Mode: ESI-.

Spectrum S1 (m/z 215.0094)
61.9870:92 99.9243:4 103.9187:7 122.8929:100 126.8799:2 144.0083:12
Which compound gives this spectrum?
Reads as inorganic or metal-containing ion. RT = 3 s Energy setting: 60.

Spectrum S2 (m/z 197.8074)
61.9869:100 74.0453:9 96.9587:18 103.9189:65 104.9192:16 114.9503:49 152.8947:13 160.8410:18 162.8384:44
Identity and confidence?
Reads as inorganic or metal-containing ion. RT = 6 s Energy setting: 60.

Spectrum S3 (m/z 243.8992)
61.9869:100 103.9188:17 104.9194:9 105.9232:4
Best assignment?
Reads as inorganic or metal-containing ion. A better scan would help confirm this. RT = 6 s Energy setting: 60.

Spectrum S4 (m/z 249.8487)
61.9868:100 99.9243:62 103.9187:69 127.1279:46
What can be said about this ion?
Reads as inorganic or metal-containing ion. RT = 8 s Energy setting: 60.

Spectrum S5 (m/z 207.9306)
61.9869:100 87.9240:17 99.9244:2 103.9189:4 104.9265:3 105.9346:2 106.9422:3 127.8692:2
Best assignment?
Reads as inorganic or metal-containing ion. RT = 8 s Energy setting: 60.

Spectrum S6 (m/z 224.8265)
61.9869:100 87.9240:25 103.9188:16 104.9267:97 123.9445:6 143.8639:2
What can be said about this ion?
Reads as inorganic or metal-containing ion. RT = 10 s Energy setting: 60.

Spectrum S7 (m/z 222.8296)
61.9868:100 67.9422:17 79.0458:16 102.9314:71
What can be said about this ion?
Reads as inorganic or metal-containing ion. A better scan would help confirm this. RT = 10 s Energy setting: 60.

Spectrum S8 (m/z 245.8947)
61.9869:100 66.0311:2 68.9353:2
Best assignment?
Reads as inorganic or metal-containing ion. RT = 10 s Energy setting: 60.

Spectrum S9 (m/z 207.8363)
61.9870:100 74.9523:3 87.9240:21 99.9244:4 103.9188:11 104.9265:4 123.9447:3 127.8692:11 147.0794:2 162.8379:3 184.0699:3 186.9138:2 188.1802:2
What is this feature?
Reads as inorganic or metal-containing ion. The spectrum may be mixed. RT = 12 s Energy setting: 60.

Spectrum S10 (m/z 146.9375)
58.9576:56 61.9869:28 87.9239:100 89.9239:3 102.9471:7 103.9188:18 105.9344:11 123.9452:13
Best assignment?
Reads as inorganic or metal-containing ion. The spectrum may be mixed. RT = 14 s Energy setting: 60.

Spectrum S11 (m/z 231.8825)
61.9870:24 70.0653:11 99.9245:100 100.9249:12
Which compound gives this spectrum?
Reads as inorganic or metal-containing ion. RT = 15 s Energy setting: 60.

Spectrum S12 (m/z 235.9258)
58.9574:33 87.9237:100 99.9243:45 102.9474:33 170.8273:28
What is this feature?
Reads as inorganic or metal-containing ion. RT = 21 s Energy setting: 60.

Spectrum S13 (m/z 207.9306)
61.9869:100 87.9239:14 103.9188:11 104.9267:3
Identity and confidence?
Reads as inorganic or metal-containing ion. RT = 21 s Energy setting: 60.

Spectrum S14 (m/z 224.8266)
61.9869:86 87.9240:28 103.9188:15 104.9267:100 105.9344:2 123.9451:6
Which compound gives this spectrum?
Reads as inorganic or metal-containing ion. RT = 23 s Energy setting: 60.

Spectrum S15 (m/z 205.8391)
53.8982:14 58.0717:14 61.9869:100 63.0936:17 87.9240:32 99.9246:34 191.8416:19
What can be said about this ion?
Reads as inorganic or metal-containing ion. A better scan would help confirm this. RT = 25 s Energy setting: 60.

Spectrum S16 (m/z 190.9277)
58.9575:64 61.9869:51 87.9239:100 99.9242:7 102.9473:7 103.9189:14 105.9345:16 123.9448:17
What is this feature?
Reads as inorganic or metal-containing ion. RT = 27 s Energy setting: 60.

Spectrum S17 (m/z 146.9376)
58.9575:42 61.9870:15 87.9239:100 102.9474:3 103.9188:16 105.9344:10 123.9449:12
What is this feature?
Reads as inorganic or metal-containing ion. The spectrum may be mixed. RT = 28 s Energy setting: 60.

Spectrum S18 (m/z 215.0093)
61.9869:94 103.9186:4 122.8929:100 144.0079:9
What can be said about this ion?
Reads as inorganic or metal-containing ion. RT = 29 s Energy setting: 60.

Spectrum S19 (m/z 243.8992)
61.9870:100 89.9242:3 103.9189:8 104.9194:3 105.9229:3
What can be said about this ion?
Reads as inorganic or metal-containing ion. A better scan would help confirm this. RT = 31 s Energy setting: 60.

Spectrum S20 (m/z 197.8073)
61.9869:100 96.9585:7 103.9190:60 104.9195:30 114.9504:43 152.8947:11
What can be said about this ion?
Reads as inorganic or metal-containing ion. RT = 32 s Energy setting: 60.

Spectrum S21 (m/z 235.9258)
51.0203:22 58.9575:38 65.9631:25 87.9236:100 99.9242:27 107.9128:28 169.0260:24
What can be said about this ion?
Reads as inorganic or metal-containing ion. RT = 34 s Energy setting: 60.

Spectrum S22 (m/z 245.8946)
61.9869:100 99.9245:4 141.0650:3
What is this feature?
Reads as inorganic or metal-containing ion. A better scan would help confirm this. RT = 36 s Energy setting: 60.

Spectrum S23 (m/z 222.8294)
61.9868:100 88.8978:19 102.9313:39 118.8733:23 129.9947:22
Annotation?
Reads as inorganic or metal-containing ion. RT = 36 s Energy setting: 60.

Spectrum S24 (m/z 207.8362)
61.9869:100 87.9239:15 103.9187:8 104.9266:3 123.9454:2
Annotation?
Reads as inorganic or metal-containing ion. The spectrum may be mixed. RT = 38 s Energy setting: 60.

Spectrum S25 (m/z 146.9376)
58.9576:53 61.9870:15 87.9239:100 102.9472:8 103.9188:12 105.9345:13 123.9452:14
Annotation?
Reads as inorganic or metal-containing ion. RT = 40 s Energy setting: 60.

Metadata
Mass spectrometer: Thermo Q Exactive Orbitrap
Run type: pooled QC
Sample metadata: duration: 2 weeks; material: Feces; chromatography: Reversed phase; ACQUITY UPLC HSS T3 (100 x 2.1mm, 1.8um)
Project: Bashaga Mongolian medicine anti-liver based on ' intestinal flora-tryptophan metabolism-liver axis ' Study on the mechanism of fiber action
